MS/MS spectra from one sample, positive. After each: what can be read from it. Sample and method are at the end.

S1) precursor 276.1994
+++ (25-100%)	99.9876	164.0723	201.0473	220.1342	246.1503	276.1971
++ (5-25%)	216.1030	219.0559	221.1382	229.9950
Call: Tentative composition C17H26NO2+. A better scan would help confirm this. Elutes at 34.2 min.

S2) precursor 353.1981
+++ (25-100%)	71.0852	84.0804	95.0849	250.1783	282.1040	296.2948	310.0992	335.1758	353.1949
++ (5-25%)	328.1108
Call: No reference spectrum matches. No confident formula. Fragments with one fitting formula: 84.0804 C5H10N+, 71.0852 C5H11+. Possible markers: 84.0804 (lysine or pipecolate immonium). Elutes at 34.3 min.

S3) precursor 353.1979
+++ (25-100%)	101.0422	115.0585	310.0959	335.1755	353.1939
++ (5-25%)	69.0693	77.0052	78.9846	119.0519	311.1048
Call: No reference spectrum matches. No confident formula. Elutes at 34.3 min.

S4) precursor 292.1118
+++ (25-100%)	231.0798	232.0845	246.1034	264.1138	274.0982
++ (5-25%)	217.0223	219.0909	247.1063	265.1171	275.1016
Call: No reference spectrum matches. Candidate ion formulas, none certain: C17H14N3O2+ 0.54. If right, neutral C17H13N3O2, [M+H]+. Assuming C17H14N3O2+: fragment formulas: 274.0982 C17H12N3O+, 264.1138 C16H14N3O+, 246.1034 C16H12N3+. Losses from the precursor: H2O to 274.0982, CO to 264.1138, CH2O2 to 246.1034. Elutes at 34.4 min.

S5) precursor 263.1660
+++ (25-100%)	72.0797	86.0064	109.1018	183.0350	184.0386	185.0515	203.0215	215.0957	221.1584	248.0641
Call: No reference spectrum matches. No confident formula. Fragments with one fitting formula: 109.1018 C8H13+. Elutes at 34.4 min.

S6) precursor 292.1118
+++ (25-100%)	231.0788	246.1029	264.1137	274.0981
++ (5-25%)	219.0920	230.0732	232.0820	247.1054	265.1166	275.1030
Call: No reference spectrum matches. Candidate ion formulas, none certain: C17H14N3O2+ 0.64. If right, neutral C17H13N3O2, [M+H]+. Assuming C17H14N3O2+: fragments: 274.0981 C17H12N3O+, 264.1137 C16H14N3O+, 246.1029 C16H12N3+, 219.0920 C15H11N2+. Losses from the precursor: H2O to 274.0981, CO to 264.1137, CH2O2 to 246.1029. Elutes at 34.4 min.

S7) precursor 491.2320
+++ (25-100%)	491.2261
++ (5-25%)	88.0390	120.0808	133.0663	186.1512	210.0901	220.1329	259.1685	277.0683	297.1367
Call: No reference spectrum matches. No confident formula. Fragments with one fitting formula: 120.0808 C8H10N+, 88.0390 C3H6NO2+. Possible markers: 120.0808 (phenylalanine immonium). Elutes at 34.4 min.

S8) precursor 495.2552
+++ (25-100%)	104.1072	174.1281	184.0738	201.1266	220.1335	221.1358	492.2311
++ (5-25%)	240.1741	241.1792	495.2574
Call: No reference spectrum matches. No confident formula. Fragments with one fitting formula: 174.1281 C12H16N+, 104.1072 C5H14NO+. Possible markers: 104.1072 (choline). Elutes at 34.5 min.

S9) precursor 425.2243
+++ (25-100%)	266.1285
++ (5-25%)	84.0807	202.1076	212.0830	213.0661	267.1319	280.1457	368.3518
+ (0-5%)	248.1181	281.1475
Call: Ion C23H29N4O4+, likely [M+H]+ of C23H28N4O4; structure open. A better scan would help confirm this. Confidence 0.70. Elutes at 34.5 min.
Peak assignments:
- 84.0807 C5H10N+
- 202.1076 C9H16NO4+
- 212.0830 C12H10N3O+
- 213.0661 C12H9N2O2+
- 266.1285 C16H16N3O+ (loss of C7H13NO3)

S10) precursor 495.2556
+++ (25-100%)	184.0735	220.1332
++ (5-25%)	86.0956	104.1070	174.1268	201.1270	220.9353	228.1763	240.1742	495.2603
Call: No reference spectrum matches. No confident formula. Fragments with one fitting formula: 104.1070 C5H14NO+. Elutes at 34.5 min.

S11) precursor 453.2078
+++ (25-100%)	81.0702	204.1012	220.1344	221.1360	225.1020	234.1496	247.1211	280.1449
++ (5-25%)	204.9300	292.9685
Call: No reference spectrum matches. No confident formula. Fragments with one fitting formula: 81.0702 C6H9+. Elutes at 34.5 min.

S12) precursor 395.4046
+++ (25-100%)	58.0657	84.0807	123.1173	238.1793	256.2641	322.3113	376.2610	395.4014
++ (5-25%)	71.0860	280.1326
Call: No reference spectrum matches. No confident formula. Fragments with one fitting formula: 123.1173 C9H15+, 84.0807 C5H10N+, 71.0860 C5H11+, 58.0657 C3H8N+. Possible markers: 84.0807 (lysine or pipecolate immonium). Elutes at 34.6 min.

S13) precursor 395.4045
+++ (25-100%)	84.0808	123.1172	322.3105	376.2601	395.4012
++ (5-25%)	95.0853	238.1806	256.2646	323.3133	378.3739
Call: Tentatively N-(2,2,6,6-tetramethylpiperidin-4-yl)hexadecanamide, CCCCCCCCCCCCCCCC(=O)NC1CC(C)(C)NC(C)(C)C1 or a related isomer (C25H50N2O, [M+H]+). Confidence 0.64. Elutes at 34.6 min.
Peak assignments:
- 84.0808 C5H10N+
- 95.0853 C7H11+
- 123.1172 C9H15+
- 256.2646 C16H34NO+ (loss of C9H17N)
- 322.3105 C21H40NO+ (loss of C4H11N)
- 378.3739 C25H48NO+ (loss of NH3)
- 395.4012 C25H51N2O+ (precursor)
Possible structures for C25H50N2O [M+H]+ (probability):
- N-(2,2,6,6-tetramethylpiperidin-4-yl)hexadecanamide, CCCCCCCCCCCCCCCC(=O)NC1CC(C)(C)NC(C)(C)C1: 0.64
- something else: 0.36

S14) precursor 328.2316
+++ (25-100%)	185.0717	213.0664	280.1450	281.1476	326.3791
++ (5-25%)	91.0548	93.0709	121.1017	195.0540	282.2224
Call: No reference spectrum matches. No confident formula. Losses from the precursor: CH2O2 to 282.2224. Fragments with one fitting formula: 121.1017 C9H13+, 91.0548 C7H7+. Elutes at 34.7 min.

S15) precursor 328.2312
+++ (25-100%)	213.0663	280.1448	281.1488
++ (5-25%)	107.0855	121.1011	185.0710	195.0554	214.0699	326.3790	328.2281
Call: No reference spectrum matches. No confident formula. Fragments with one fitting formula: 121.1011 C9H13+, 107.0855 C8H11+. Elutes at 34.7 min.

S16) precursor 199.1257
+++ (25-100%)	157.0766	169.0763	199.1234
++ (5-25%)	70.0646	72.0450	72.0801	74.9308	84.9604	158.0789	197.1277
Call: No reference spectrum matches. Candidate ion formulas, none certain: C13H15N2+ 0.80. If right, neutral C13H14N2, [M+H]+. Assuming C13H15N2+: fragments: 169.0763 C11H9N2+, 157.0766 C10H9N2+, 72.0801 C4H10N+, 70.0646 C4H8N+. Losses from the precursor: C3H6 to 157.0766. Elutes at 34.8 min.

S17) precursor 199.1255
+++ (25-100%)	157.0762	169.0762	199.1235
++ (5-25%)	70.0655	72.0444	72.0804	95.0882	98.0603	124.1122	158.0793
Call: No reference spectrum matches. Candidate ion formulas, none certain: C13H15N2+ 0.76. If right, neutral C13H14N2, [M+H]+. Assuming C13H15N2+: peaks explained: 169.0762 C11H9N2+, 157.0762 C10H9N2+, 72.0804 C4H10N+, 70.0655 C4H8N+. Losses from the precursor: C3H6 to 157.0762. Elutes at 34.8 min.

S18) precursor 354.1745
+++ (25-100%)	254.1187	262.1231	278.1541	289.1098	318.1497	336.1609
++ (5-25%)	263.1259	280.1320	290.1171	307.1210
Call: Tentative composition C21H24NO4+. Confidence 0.62. Elutes at 34.8 min.
Peak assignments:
- 254.1187 C16H16NO2+ (loss of C5H8O2)
- 262.1231 C18H16NO+ (loss of C3H8O3)
- 278.1541 C19H20NO+ (loss of C2H4O3)
- 289.1098 C19H15NO2+•
- 290.1171 C19H16NO2+ (loss of C2H8O2)
- 307.1210 C19H17NO3+•
- 318.1497 C21H20NO2+ (loss of 2 H2O)
- 336.1609 C21H22NO3+ (loss of H2O)

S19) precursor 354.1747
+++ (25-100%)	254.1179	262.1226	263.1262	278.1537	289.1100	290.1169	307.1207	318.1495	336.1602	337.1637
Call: Tentative composition C21H24NO4+. Confidence 0.62. Elutes at 34.9 min.
Peak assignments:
- 254.1179 C16H16NO2+ (loss of C5H8O2)
- 262.1226 C18H16NO+ (loss of C3H8O3)
- 278.1537 C19H20NO+ (loss of C2H4O3)
- 289.1100 C19H15NO2+•
- 290.1169 C19H16NO2+ (loss of C2H8O2)
- 307.1207 C19H17NO3+•
- 318.1495 C21H20NO2+ (loss of 2 H2O)
- 336.1602 C21H22NO3+ (loss of H2O)

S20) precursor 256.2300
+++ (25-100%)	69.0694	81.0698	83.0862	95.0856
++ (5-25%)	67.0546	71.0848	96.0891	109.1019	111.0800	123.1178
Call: Tentative composition C15H30NO2+. Confidence 0.83. Elutes at 34.9 min.
Peak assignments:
- 67.0546 C5H7+ (loss of C10H23NO2)
- 69.0694 C5H9+ (loss of C10H21NO2)
- 71.0848 C5H11+ (loss of C10H19NO2)
- 81.0698 C6H9+ (loss of C9H21NO2)
- 83.0862 C6H11+ (loss of C9H19NO2)
- 95.0856 C7H11+ (loss of C8H19NO2)
- 109.1019 C8H13+ (loss of C7H17NO2)
- 111.0800 C7H11O+ (loss of C8H19NO)
- 123.1178 C9H15+ (loss of C6H15NO2)

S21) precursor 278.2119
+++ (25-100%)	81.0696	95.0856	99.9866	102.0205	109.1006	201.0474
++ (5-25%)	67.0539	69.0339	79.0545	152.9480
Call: Tentative composition C15H29NNaO2+. This ion alone may not settle the call. Some main peaks are unassigned, so the spectrum may be mixed. Elutes at 34.9 min.

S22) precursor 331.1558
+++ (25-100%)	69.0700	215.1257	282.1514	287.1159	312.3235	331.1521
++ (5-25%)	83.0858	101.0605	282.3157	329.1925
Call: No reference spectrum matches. No confident formula. Fragments with one fitting formula: 83.0858 C6H11+, 69.0700 C5H9+. Elutes at 35.0 min.

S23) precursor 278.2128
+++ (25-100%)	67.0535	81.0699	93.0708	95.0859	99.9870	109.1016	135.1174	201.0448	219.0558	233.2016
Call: Tentative composition C15H29NNaO2+. This ion alone may not settle the call. Some main peaks are unassigned, so the spectrum may be mixed. Elutes at 35.0 min.

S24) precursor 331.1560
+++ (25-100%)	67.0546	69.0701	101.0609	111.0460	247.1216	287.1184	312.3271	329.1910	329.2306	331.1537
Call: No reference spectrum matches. No confident formula. Fragments with one fitting formula: 69.0701 C5H9+, 67.0546 C5H7+. Elutes at 35.0 min.

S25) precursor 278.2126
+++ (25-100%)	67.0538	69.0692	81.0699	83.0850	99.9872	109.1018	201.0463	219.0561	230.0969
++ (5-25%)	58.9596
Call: Ion formula C15H29NNaO2+; adduct and structure open. This ion alone may not settle the call. Some main peaks are unassigned, so the spectrum may be mixed. Elutes at 35.0 min.

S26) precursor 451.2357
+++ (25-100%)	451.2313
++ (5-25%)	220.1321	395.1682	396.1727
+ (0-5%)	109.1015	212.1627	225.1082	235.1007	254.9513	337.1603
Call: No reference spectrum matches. No confident formula. Losses from the precursor: C4H8 to 395.1682. Fragments with one fitting formula: 109.1015 C8H13+. Elutes at 35.1 min.

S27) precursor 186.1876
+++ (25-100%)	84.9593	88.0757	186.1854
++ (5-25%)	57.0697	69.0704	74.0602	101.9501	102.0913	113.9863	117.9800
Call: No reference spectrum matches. No confident formula. Fragments with one fitting formula: 69.0704 C5H9+. Elutes at 35.1 min.

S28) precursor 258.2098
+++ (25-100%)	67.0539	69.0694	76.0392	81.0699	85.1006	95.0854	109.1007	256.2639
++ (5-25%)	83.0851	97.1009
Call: [M+H]+ of C14H27NO3; probably N-Lauroylglycine, CCCCCCCCCCCC(=O)NCC(=O)O or a near isomer. Confidence 0.78. Elutes at 35.1 min.
Peak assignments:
- 67.0539 C5H7+ (loss of C9H21NO3)
- 69.0694 C5H9+ (loss of C9H19NO3)
- 76.0392 C2H6NO2+ (loss of C12H22O)
- 81.0699 C6H9+ (loss of C8H19NO3)
- 83.0851 C6H11+ (loss of C8H17NO3)
- 85.1006 C6H13+ (loss of C8H15NO3)
- 95.0854 C7H11+ (loss of C7H17NO3)
- 97.1009 C7H13+ (loss of C7H15NO3)
- 109.1007 C8H13+ (loss of C6H15NO3)
Possible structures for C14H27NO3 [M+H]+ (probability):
- N-Lauroylglycine, CCCCCCCCCCCC(=O)NCC(=O)O: 0.78
- something else: 0.22

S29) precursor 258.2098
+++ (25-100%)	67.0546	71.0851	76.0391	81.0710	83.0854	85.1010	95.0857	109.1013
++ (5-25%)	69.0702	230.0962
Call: [M+H]+ of C14H27NO3; probably N-Lauroylglycine, CCCCCCCCCCCC(=O)NCC(=O)O or a near isomer. Class: Carboxylic acids and derivatives. Confidence 0.78. Elutes at 35.1 min.
Peak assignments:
- 67.0546 C5H7+ (loss of C9H21NO3)
- 69.0702 C5H9+ (loss of C9H19NO3)
- 71.0851 C5H11+ (loss of C9H17NO3)
- 76.0391 C2H6NO2+ (loss of C12H22O)
- 81.0710 C6H9+ (loss of C8H19NO3)
- 83.0854 C6H11+ (loss of C8H17NO3)
- 85.1010 C6H13+ (loss of C8H15NO3)
- 95.0857 C7H11+ (loss of C7H17NO3)
- 109.1013 C8H13+ (loss of C6H15NO3)
Possible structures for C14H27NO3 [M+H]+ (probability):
- N-Lauroylglycine, CCCCCCCCCCCC(=O)NCC(=O)O: 0.78
- something else: 0.22

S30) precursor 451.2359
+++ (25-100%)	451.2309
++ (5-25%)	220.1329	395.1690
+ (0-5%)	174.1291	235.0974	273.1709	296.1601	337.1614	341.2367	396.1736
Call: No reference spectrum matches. No confident formula. Losses from the precursor: C4H8 to 395.1690. Elutes at 35.2 min.

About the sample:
MS platform: maXis
Study design: Paired omics dataset of Pseudomonas, Streptomyces and Nocardia strains grown in different media, with medium controls and blanks. Metabolites were profiled by LC-MS for molecular networking.
Preparation in this study: Cultures grown in DMBgly, KsB, MM9 or R4 media; extracts analysed by LC-MS/MS on a maXis qTOF.
Sample metadata: medium: MM9; run type: medium control
Title: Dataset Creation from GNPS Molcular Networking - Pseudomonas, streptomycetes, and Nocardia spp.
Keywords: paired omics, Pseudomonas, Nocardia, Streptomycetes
